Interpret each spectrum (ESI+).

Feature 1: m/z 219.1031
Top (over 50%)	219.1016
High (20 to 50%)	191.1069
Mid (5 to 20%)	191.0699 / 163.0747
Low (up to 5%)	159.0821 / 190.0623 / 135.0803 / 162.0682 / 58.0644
Losses from the precursor: C2H4 to 191.0699. Fragments with one fitting formula: 135.0803 C9H11O+. Formula: undetermined. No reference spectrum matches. tR 354 s.

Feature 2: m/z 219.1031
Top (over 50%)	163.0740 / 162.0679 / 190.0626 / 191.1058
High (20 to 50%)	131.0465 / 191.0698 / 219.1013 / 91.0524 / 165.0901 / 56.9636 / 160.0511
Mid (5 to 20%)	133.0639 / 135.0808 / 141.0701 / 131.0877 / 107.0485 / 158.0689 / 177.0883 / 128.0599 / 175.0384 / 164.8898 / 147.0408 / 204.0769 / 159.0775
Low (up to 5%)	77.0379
Ion formula C13H15O3+; adduct and structure open. tR 355 s.

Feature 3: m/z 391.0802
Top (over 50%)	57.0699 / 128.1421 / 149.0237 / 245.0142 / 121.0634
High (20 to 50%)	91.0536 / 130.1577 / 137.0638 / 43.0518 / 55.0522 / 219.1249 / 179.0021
Fragments with one fitting formula: 130.1577 C8H20N+, 128.1421 C8H18N+, 91.0536 C7H7+, 57.0699 C4H9+. Formula: undetermined. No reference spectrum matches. tR 343 s.

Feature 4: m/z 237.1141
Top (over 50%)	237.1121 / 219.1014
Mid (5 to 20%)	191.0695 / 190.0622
Ion formula C13H17O4+; adduct and structure open. This scan alone may not settle the call. tR 341 s.

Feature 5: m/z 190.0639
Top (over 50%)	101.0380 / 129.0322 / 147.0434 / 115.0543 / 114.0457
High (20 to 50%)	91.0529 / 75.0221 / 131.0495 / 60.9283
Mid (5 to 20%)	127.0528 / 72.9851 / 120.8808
Fragments with one fitting formula: 115.0543 C9H7+, 101.0380 C8H5+. Formula candidates: C7H13NO3P+ 0.32; C8H13ClNO2+ 0.14. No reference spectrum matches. tR 342 s.

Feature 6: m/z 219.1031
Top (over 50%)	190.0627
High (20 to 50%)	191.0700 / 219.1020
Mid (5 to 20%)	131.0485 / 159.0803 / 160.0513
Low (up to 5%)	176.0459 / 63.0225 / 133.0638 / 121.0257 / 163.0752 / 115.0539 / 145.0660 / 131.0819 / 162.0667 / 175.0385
Ion formula C13H15O3+; adduct and structure open. tR 340 s.

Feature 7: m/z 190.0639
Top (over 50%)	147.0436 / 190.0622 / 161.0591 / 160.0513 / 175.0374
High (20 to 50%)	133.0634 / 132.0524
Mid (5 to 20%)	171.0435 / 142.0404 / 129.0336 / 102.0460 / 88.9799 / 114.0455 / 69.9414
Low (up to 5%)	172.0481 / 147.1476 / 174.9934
Reads as calcium adduct ion (CaC5H14N2O3+). Confidence 0.61. tR 342 s.

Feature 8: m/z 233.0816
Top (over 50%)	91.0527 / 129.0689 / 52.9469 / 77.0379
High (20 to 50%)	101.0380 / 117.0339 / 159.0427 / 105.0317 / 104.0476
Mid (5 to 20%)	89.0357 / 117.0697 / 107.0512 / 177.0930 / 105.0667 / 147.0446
Ion formula probably C13H13O4+. Confidence 0.75. tR 343 s.
Ranked candidates for C13H12O4 [M+H]+: Goniothalenol, O=C1C=CC2OC(c3ccccc3)C(O)C2O1 (0.13) | other (0.87)
Annotated peaks: m/z 159.0427 C10H7O2+ (loss of C3H6O2) | m/z 129.0689 C10H9+ | m/z 117.0697 C9H9+ | m/z 105.0317 C7H5O+ | m/z 101.0380 C8H5+ | m/z 91.0527 C7H7+ | m/z 77.0379 C6H5+

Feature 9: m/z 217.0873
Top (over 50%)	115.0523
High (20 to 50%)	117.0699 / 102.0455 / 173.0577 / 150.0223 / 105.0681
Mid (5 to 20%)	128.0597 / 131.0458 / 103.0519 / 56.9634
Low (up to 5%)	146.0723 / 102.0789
Ion formula probably C13H13O3+. Some main peaks are unassigned, so the spectrum may be mixed. tR 353 s.

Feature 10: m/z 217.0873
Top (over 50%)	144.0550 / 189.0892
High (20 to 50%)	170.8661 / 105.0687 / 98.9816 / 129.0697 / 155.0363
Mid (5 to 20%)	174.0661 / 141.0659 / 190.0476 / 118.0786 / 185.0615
Ion formula probably C13H13O3+. Confidence 0.81. tR 351 s.
Annotated peaks: m/z 189.0892 C12H13O2+ (loss of CO) | m/z 174.0661 C11H10O2+• | m/z 144.0550 C10H8O+• | m/z 129.0697 C10H9+ (loss of C3H4O3) | m/z 105.0687 C8H9+

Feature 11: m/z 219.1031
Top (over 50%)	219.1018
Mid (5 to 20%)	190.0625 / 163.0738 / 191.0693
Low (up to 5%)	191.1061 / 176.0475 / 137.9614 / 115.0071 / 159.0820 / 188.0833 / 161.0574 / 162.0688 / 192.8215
Losses from the precursor: CO to 191.1061, C2H4 to 191.0693. Formula: undetermined. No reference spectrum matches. tR 340 s.

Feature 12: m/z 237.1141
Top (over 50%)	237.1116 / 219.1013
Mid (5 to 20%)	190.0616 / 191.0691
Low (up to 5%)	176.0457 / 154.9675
C13H17O4+; most likely C13H16O4 as [M+H]+. No structure assigned. This scan alone may not settle the call. Confidence 0.88. tR 344 s.
Annotated peaks: m/z 237.1116 C13H17O4+ (precursor) | m/z 219.1013 C13H15O3+ (loss of H2O) | m/z 191.0691 C11H11O3+ (loss of C2H6O) | m/z 190.0616 C11H10O3+•

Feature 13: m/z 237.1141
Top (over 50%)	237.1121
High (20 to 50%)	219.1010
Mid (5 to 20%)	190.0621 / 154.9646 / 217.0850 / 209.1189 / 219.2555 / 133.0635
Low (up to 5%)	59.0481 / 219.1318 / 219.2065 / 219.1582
Ion formula probably C13H17O4+. Confidence 0.74. tR 349 s.
Annotated peaks: m/z 237.1121 C13H17O4+ (precursor) | m/z 219.1010 C13H15O3+ (loss of H2O) | m/z 190.0621 C11H10O3+• | m/z 133.0635 C9H9O+ | m/z 59.0481 C3H7O+

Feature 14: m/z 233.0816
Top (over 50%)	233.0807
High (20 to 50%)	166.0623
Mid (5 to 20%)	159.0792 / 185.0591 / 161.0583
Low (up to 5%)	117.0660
Ion formula probably C13H13O4+. This scan alone may not settle the call. Confidence 0.73. tR 342 s.
Ranked candidates for C13H12O4 [M+H]+: O=c1oc2cc(O)cc(O)c2c2c1CCCC2 (0.12) | O=c1oc2cc(O)c(O)cc2c2c1CCCC2 (0.05) | other (0.83)
Annotated peaks: m/z 233.0807 C13H13O4+ (precursor) | m/z 185.0591 C12H9O2+ (loss of CH4O2) | m/z 166.0623 C9H10O3+• | m/z 161.0583 C10H9O2+ (loss of C3H4O2) | m/z 159.0792 C11H11O+ (loss of C2H2O3)

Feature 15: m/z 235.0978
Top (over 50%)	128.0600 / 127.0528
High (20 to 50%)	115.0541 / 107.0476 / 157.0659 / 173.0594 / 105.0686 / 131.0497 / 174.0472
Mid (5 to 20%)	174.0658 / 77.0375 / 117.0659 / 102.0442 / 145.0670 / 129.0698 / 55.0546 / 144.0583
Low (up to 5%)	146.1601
C13H15O4+; most likely C13H14O4 as [M+H]+. No structure assigned. Confidence 0.92. tR 348 s.
Annotated peaks: m/z 174.0658 C11H10O2+• | m/z 173.0594 C11H9O2+ (loss of C2H6O2) | m/z 129.0698 C10H9+ | m/z 127.0528 C10H7+ | m/z 115.0541 C9H7+ | m/z 107.0476 C7H7O+ | m/z 105.0686 C8H9+ | m/z 77.0375 C6H5+ | m/z 55.0546 C4H7+

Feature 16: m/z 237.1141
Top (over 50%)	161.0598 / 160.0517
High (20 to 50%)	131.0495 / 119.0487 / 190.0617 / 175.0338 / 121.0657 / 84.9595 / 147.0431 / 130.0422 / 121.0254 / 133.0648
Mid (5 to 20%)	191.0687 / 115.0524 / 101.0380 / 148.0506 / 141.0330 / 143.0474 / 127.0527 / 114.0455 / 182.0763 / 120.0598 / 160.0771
C13H17O4+; most likely C13H16O4 as [M+H]+. No structure assigned. Confidence 0.74. tR 349 s.
Ranked candidates for C13H16O4 [M+H]+: 4-(3,4,5-trimethoxyphenyl)but-3-en-2-one, COc1cc(C=CC(C)=O)cc(OC)c1OC (0.29) | other (0.71)
Annotated peaks: m/z 191.0687 C11H11O3+ (loss of C2H6O) | m/z 190.0617 C11H10O3+• | m/z 160.0517 C10H8O2+• | m/z 148.0506 C9H8O2+• | m/z 147.0431 C9H7O2+ (loss of C4H10O2) | m/z 143.0474 C10H7O+ (loss of C3H10O3) | m/z 133.0648 C9H9O+ | m/z 127.0527 C10H7+ | m/z 119.0487 C8H7O+ | m/z 115.0524 C9H7+ | m/z 114.0455 C9H6+• | m/z 101.0380 C8H5+

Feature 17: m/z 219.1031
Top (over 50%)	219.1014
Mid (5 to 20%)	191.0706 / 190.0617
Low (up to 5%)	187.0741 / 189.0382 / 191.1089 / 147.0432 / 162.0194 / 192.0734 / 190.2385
Ion formula C13H15O3+; adduct and structure open. Another ion of the same compound would help confirm this. tR 341 s.

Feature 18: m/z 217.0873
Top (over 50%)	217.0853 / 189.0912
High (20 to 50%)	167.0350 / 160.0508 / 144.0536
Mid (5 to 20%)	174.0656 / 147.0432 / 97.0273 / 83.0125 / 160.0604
Ion formula C13H13O3+; adduct and structure open. This scan alone may not settle the call. tR 353 s.

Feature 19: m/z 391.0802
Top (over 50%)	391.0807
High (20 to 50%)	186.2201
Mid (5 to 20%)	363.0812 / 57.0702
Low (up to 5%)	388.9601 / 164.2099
Losses from the precursor: CO to 363.0812. Fragments with one fitting formula: 57.0702 C4H9+. Formula: undetermined. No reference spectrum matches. tR 343 s.

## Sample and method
Organism: Aspergillus parvulus
Instrument: 6545 Q-TOF LC/MS
Setting: agar plate screening
Strain: IBT 22039
Medium: potato dextrose agar
Study: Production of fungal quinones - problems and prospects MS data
